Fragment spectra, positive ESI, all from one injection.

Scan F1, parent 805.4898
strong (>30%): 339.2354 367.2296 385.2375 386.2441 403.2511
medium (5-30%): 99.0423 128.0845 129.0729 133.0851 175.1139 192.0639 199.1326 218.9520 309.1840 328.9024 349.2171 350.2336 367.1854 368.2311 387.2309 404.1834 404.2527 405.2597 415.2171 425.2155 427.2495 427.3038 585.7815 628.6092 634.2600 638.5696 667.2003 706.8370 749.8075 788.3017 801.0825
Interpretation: Tentative composition C48H69O10+. Another ion of the same compound would help confirm this. It comes off at 4.3 min.

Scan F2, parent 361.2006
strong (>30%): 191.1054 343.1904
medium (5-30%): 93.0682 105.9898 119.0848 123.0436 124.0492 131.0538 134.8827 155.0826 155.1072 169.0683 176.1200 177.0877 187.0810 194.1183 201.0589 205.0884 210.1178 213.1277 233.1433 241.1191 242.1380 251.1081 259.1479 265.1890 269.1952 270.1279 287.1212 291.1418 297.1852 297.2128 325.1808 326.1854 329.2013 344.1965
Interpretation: Likely formula C21H28O5 ([M+H]+, ion C21H29O5+). It comes off at 4.5 min.

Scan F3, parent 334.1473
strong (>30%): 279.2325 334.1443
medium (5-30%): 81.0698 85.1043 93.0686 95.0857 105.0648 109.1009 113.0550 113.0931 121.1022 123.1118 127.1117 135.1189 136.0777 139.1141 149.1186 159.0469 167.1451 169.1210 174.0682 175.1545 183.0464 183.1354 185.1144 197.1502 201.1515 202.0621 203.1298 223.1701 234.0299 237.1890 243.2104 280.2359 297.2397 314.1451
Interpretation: Fragments with one fitting formula: 127.1117 C8H15O+, 109.1009 C8H13+, 95.0857 C7H11+, 81.0698 C6H9+. Formula: undetermined. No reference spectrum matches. It comes off at 4.8 min.

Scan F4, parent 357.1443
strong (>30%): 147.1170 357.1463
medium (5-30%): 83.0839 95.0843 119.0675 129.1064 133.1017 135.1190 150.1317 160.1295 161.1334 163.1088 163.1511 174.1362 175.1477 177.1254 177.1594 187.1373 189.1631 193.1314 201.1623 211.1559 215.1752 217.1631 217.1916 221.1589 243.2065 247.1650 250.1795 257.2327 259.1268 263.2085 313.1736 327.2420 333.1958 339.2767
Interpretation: Fragments with one fitting formula: 147.1170 C11H15+, 133.1017 C10H13+. Formula: undetermined. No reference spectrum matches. It comes off at 5.4 min.

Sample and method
Sample origin: Homo sapiens
Acquired on: maXis impact HD
Study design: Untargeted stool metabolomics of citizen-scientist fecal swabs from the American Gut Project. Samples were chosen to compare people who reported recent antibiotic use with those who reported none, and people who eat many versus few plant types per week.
Material: stool (fecal swab)
Extract: 90% ethanol-water
Method: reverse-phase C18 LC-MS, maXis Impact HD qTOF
Title: American Gut Phase 1 - Metabolomics
